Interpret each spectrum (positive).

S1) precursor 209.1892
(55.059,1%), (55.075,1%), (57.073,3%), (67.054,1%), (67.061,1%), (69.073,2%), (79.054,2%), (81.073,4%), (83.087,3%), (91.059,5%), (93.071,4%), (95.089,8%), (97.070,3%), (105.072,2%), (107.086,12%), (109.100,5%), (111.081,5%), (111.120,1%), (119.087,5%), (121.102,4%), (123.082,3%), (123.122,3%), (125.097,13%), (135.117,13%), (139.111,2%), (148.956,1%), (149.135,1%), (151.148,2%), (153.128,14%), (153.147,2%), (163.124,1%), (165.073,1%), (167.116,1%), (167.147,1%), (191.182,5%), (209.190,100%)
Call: C14H25O+; most likely C14H24O as [M+H]+. No structure assigned. A better scan would help confirm this. (p = 0.78). Retention 0.9 min.
Peaks:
- 209.190 C14H25O+ precursor
- 153.128 C10H17O+ (loss of C4H8)
- 151.148 C11H19+ (loss of C3H6O)
- 135.117 C10H15+ (loss of C4H10O)
- 125.097 C8H13O+ (loss of C6H12)
- 121.102 C9H13+ (loss of C5H12O)
- 111.081 C7H11O+ (loss of C7H14)
- 109.100 C8H13+ (loss of C6H12O)
- 107.086 C8H11+ (loss of C6H14O)
- 79.054 C6H7+ (loss of C8H18O)
- 67.054 C5H7+ (loss of C9H18O)

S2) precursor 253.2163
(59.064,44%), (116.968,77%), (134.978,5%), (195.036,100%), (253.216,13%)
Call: Best ion formula, uncertain: C16H29O2+. Another ion of the same compound would help confirm this. Much of the strong signal is not assigned to this ion. Retention 0.9 min.

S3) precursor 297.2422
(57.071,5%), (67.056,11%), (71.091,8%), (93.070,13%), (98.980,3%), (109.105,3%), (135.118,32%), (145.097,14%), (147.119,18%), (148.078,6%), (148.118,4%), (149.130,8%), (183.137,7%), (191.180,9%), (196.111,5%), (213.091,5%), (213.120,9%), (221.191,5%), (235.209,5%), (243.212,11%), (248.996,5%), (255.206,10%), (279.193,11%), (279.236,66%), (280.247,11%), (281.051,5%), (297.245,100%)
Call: Small ions: 93.070 C7H9+. Retention 0.9 min.

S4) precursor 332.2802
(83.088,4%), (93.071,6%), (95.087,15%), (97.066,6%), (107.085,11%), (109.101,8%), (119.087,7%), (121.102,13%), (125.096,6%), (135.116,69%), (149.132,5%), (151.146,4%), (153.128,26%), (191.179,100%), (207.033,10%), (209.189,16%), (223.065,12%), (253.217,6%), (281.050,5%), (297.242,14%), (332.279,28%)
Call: C18H38NO4+; most likely C18H34O4 as [M+NH4]+. No structure assigned. Retention 0.9 min.

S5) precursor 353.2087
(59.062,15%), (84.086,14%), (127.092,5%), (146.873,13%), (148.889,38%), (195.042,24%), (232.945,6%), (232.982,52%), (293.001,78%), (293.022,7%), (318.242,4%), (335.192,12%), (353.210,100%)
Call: Best ion formula, uncertain: C18H34KO4+. Another ion of the same compound would help confirm this. Retention 0.9 min.

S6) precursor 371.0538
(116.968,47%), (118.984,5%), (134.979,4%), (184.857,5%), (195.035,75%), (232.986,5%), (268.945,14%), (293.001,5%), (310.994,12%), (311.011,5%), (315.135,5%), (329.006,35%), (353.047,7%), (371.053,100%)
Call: Reads as metal adduct ion. (p = 0.78). Retention 0.9 min.

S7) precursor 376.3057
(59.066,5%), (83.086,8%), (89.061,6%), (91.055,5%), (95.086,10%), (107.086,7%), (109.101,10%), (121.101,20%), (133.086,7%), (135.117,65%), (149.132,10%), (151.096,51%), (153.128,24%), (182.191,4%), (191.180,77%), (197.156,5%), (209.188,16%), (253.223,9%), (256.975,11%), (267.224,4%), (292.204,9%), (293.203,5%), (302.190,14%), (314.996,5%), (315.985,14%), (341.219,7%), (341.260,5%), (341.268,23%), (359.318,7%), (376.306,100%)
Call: Best ion formula, uncertain: C20H42NO5+. (p = 0.75). Retention 0.9 min.
Peaks:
- 376.306 C20H42NO5+ precursor
- 341.268 C20H37O4+ (loss of H2O + NH3)
- 191.180 C14H23+ (loss of C6H19NO5)
- 182.191 C12H24N+ (loss of C8H18O5)
- 153.128 C10H17O+
- 151.096 C6H15O4+
- 149.132 C11H17+
- 135.117 C10H15+
- 121.101 C9H13+
- 109.101 C8H13+
- 107.086 C8H11+
- 95.086 C7H11+
- 83.086 C6H11+

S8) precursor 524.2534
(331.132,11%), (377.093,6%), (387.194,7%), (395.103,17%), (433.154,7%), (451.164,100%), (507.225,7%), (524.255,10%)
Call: Unassigned. Retention 0.9 min.

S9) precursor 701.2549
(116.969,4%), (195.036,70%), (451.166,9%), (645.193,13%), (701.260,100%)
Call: Tentative formulas, best first: C42H36F3N4OS+ (score 0.33, explains 89%). Neutral losses: C4H8 to 645.193. Retention 0.9 min.

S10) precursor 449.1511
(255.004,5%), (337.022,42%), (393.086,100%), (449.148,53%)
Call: Best ion formula, uncertain: C19H31O8P2+. A better scan would help confirm this. (p = 0.69). Retention 0.9 min.
Peaks:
- 449.148 C19H31O8P2+ precursor
- 393.086 C15H23O8P2+ (loss of C4H8)
Ranked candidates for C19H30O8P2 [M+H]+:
- CC(C)(C)c1ccc(OP2(=O)OCC3(COP(=O)(O)OC3)CO2)c(C(C)(C)C)c1, p=32%
- none of these, p=68%

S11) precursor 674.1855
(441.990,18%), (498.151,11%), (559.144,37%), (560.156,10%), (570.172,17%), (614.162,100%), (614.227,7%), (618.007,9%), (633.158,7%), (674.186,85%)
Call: Tentative formulas, best first: C28H37NO16P+ (score 0.18, explains 81%). Neutral losses: C2H4O2 to 614.162, C6H8O6 to 498.151. Retention 0.9 min.

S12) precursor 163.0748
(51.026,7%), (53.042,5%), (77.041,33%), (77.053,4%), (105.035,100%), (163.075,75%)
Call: Best ion formula, uncertain: C10H11O2+. A better scan would help confirm this. Retention 0.9 min.

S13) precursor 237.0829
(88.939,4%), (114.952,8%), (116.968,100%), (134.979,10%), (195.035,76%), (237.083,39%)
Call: Probably not a sample metabolite as such: calcium adduct ion, CaC8H21O3S+. (p = 0.93). Retention 0.9 min.

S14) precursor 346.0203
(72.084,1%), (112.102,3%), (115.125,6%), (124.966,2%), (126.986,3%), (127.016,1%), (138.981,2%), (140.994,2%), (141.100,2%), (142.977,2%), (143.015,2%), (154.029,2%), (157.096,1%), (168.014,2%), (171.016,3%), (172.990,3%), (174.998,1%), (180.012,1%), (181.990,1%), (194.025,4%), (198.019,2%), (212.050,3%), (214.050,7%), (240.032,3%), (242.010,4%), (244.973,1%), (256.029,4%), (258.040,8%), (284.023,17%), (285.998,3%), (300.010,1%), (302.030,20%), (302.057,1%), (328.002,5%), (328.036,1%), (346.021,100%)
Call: Reads as metal adduct ion. (p = 0.65). Retention 1.0 min.

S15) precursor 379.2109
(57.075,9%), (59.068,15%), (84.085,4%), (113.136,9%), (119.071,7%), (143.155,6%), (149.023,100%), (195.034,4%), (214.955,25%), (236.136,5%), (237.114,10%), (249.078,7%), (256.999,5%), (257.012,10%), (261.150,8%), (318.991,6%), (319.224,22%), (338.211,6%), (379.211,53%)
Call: Best ion formula, uncertain: C21H31O6+. Class: Benzene and substituted derivatives. (p = 0.59). Retention 1.0 min.
Peaks:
- 379.211 C21H31O6+ precursor
- 261.150 C16H21O3+ (loss of C5H10O3)
- 149.023 C8H5O3+
- 119.071 C5H11O3+

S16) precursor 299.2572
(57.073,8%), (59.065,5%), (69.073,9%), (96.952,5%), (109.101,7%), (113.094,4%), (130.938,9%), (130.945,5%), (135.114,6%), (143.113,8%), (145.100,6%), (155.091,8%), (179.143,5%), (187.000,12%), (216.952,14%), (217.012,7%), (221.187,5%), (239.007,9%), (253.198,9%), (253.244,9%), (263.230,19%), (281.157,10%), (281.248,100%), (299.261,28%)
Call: Best ion formula, uncertain: C18H35O3+. (p = 0.84). Retention 1.0 min.
Peaks:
- 299.261 C18H35O3+ precursor
- 281.248 C18H33O2+ (loss of H2O)
- 109.101 C8H13+ (loss of C10H22O3)
Ranked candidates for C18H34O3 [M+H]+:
- 12-Oxooctadecanoic acid, CCCCCCC(=O)CCCCCCCCCCC(=O)O, p=8%
- 10-Oxooctadecanoic acid, CCCCCCCCC(=O)CCCCCCCCC(=O)O, p=4%
- 4-Oxooctadecanoic acid, CCCCCCCCCCCCCCC(=O)CCC(=O)O, p=4%
- none of these, p=84%

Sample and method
Source given for the study: Homo sapiens/Rattus norvegicus
Study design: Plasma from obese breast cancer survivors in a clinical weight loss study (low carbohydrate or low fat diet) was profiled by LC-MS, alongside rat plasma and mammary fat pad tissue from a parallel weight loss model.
This injection: method: QTOF positive mode
Data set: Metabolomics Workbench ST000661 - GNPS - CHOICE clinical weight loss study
